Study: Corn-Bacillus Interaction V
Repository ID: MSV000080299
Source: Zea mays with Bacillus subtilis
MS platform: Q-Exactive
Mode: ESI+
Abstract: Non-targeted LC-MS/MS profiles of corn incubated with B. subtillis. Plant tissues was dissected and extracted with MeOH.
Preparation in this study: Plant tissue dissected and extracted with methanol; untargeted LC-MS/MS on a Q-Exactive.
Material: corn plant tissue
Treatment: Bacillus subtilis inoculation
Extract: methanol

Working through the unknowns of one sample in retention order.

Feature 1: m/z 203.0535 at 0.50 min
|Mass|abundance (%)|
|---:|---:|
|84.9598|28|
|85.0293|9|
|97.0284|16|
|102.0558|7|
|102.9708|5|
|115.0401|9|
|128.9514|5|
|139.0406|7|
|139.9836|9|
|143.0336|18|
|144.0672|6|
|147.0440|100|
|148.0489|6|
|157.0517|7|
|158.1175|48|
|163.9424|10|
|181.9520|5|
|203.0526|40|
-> Ion formula probably C6H12NaO6+. This scan alone may not settle the call. Much of the strong signal is not assigned to this ion.

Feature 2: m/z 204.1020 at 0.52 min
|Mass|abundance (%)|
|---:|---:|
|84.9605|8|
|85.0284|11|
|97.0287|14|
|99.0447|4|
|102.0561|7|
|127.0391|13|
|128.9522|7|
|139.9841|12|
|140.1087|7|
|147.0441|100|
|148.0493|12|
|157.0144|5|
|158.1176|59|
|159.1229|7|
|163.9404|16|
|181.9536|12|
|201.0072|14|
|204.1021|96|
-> Ion formula probably C12H14NO2+. This scan alone may not settle the call.

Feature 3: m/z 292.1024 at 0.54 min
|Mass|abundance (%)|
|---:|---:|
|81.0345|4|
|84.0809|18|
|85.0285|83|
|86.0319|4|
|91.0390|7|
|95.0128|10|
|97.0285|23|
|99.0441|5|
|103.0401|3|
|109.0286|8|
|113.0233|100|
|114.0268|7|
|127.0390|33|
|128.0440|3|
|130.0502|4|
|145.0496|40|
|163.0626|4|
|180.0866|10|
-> C11H18NO8+; most likely C11H14O8 as [M+NH4]+. No structure assigned. (p = 0.82).
Assigned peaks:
  85.0285 = C4H5O2+
  91.0390 = C3H7O3+
  95.0128 = C5H3O2+
  97.0285 = C5H5O2+
  99.0441 = C5H7O2+
  109.0286 = C6H5O2+
  113.0233 = C5H5O3+
  127.0390 = C6H7O3+
  145.0496 = C6H9O4+
  180.0866 = C6H14NO5+
Chance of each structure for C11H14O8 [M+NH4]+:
  O=C(OC1OC(CO)C(O)C(O)C1O)c1ccco1 (in silico), p=0.16
  Erigeroside, O=c1ccocc1OC1OC(CO)C(O)C(O)C1O, p=0.05
  other, p=0.79

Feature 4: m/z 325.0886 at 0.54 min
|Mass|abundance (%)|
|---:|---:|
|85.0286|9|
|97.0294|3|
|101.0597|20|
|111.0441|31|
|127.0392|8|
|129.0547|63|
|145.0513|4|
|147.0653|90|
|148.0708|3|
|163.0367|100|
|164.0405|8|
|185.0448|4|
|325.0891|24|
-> Ion formula probably C13H18NaO8+. Another ion of the same compound would help confirm this. (p = 0.65).
Assigned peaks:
  85.0286 = C4H5O2+
  101.0597 = C5H9O2+
  111.0441 = C6H7O2+
  127.0392 = C6H7O3+
  129.0547 = C6H9O3+
  147.0653 = C6H11O4+
  163.0367 = C7H8NaO3+
  185.0448 = C8H9O5+
  325.0891 = precursor

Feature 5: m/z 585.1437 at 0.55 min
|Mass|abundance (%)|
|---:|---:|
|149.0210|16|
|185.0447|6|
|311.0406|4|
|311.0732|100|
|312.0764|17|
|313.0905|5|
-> Formula candidates: C23H30NaO16+, score 0.59. Top candidate: [M+Na]+ of C23H30O16. Assuming C23H30NaO16+: fragment formulas: 313.0905 C12H18NaO8+, 311.0732 C12H16NaO8+, 311.0406 C13H11O9+, 185.0447 C8H9O5+, 149.0210 C6H6NaO3+.

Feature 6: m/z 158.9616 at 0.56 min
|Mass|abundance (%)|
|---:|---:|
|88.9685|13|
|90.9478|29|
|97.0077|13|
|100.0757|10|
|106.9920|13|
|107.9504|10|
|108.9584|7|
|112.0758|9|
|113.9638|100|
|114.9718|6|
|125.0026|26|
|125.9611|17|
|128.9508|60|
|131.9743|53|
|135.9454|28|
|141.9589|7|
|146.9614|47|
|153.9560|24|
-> Likely inorganic or metal-containing ion. (p = 0.80)

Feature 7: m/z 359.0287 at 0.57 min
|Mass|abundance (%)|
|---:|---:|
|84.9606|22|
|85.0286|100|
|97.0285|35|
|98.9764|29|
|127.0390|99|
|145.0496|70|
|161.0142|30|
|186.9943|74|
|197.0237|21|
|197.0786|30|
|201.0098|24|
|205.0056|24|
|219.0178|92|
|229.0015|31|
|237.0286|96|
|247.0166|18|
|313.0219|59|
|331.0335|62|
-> Losses from the precursor: CO to 331.0335, CH2O2 to 313.0219. By mass alone: 145.0496 C6H9O4+, 127.0390 C6H7O3+, 97.0285 C5H5O2+, 85.0286 C4H5O2+.

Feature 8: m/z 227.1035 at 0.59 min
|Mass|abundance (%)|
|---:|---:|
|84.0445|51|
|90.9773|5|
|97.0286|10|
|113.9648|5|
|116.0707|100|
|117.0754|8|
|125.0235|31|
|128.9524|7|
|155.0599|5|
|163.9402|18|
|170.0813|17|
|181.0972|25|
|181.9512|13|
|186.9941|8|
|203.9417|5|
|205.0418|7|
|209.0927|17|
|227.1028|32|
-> Tentatively PyroGlu-Pro, O=C1CCC(C(=O)N2CCCC2C(=O)O)N1 or a related isomer (C10H14N2O4, [M+H]+). Likely class: Carboxylic acids and derivatives. (p = 0.60).
Assigned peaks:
  84.0445 = C4H6NO+
  97.0286 = C5H5O2+
  116.0707 = C5H10NO2+
  125.0235 = C6H5O3+
  155.0599 = C10H7N2+ loss of H8O4
  170.0813 = C8H12NO3+ loss of C2H3NO
  181.0972 = C9H13N2O2+ loss of CH2O2
  209.0927 = C10H13N2O3+ loss of H2O
  227.1028 = precursor
Chance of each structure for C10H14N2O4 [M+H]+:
  PyroGlu-Pro, O=C1CCC(C(=O)N2CCCC2C(=O)O)N1, p=0.20
  CC1=NC(C(=O)N2CCCC2C(=O)O)CO1, p=0.05
  other, p=0.75

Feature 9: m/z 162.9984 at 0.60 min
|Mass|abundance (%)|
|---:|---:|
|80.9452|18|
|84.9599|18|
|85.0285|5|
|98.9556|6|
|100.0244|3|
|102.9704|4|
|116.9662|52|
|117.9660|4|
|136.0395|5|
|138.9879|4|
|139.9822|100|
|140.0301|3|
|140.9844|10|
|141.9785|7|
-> Likely inorganic or metal-containing ion. (p = 0.80)

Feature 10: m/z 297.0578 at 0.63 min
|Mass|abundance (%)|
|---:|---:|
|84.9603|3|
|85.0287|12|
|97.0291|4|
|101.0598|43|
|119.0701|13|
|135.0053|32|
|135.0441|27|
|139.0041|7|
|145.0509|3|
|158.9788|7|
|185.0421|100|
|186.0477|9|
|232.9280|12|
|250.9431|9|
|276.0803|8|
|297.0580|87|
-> C11H14NaO8+; most likely C11H14O8 as [M+Na]+. No structure assigned. (p = 0.77).
Assigned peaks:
  85.0287 = C4H5O2+
  101.0598 = C5H9O2+
  119.0701 = C5H11O3+
  135.0053 = C5H4NaO3+
  135.0441 = C8H7O2+
  185.0421 = C6H10NaO5+
  297.0580 = precursor
Chance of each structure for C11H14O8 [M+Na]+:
  O=C(OC1OC(CO)C(O)C(O)C1O)c1ccco1 (in silico), p=0.11
  Erigeroside, O=c1ccocc1OC1OC(CO)C(O)C(O)C1O, p=0.05
  other, p=0.84

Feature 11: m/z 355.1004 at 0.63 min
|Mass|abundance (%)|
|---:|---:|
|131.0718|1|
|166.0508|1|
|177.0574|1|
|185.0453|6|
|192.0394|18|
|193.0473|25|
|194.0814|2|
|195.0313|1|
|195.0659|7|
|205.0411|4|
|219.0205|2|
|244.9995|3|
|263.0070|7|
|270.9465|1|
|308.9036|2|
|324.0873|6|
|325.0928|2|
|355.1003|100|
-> C14H20NaO9+; most likely C14H20O9 as [M+Na]+. No structure assigned. Likely class: Organooxygen compounds. (p = 0.94).
Assigned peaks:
  185.0453 = C8H9O5+
  192.0394 = C8H9NaO4+•
  193.0473 = C8H10NaO4+
  195.0659 = C10H11O4+
  355.1003 = precursor
Chance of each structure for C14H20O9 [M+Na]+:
  Leonuriside A, COc1cc(O)cc(OC)c1OC1OC(CO)C(O)C(O)C1O, p=0.08
  Koaburaside, COc1cc(OC2OC(CO)C(O)C(O)C2O)cc(OC)c1O, p=0.05
  other, p=0.87

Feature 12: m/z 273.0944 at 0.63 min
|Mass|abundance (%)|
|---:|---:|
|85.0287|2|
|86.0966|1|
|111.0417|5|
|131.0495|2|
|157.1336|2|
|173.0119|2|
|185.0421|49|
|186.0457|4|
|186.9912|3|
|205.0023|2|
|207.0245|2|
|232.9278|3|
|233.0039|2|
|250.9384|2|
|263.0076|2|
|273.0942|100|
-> C10H18NaO7+; most likely C10H18O7 as [M+Na]+. No structure assigned. (p = 0.82).
Assigned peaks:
  111.0417 = C4H8NaO2+
  185.0421 = C6H10NaO5+ loss of C4H8O2
  273.0942 = precursor

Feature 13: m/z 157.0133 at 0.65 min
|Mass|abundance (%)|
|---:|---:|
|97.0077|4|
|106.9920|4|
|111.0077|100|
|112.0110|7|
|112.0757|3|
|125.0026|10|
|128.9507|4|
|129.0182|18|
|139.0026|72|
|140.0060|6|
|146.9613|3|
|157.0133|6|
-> Tentatively Aconitic acid, O=C(O)C=C(CC(=O)O)C(=O)O or a related isomer (C6H6O6, [M+H-H2O]+). (p = 0.52).
Assigned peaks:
  111.0077 = C5H3O3+ loss of CH2O2
  129.0182 = C5H5O4+ loss of CO
  157.0133 = precursor
Chance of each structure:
  Citric acid, O=C(O)CC(O)(CC(=O)O)C(=O)O as [M+H-2H2O]+, p=0.30
  Aconitic acid, O=C(O)C=C(CC(=O)O)C(=O)O as [M+H-H2O]+, p=0.19
  3,4-dihydroxyhexa-2,4-dienedioic acid, O=C(O)C=C(O)C(O)=CC(=O)O as [M+H-H2O]+, p=0.03
  other, p=0.48

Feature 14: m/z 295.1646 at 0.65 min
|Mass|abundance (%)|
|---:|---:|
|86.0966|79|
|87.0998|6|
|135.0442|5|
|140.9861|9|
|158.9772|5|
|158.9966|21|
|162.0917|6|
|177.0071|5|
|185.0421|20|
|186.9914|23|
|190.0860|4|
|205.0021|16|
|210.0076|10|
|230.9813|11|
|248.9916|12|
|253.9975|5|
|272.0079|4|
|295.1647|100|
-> By mass alone: 86.0966 C5H12N+.

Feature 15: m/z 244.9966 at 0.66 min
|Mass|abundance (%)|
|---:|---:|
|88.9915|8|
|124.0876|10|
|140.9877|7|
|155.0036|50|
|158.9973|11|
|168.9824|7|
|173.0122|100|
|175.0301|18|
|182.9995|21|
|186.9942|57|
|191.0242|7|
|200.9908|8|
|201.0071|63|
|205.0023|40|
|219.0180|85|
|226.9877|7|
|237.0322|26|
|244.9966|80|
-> Likely metal adduct ion. (p = 0.51)
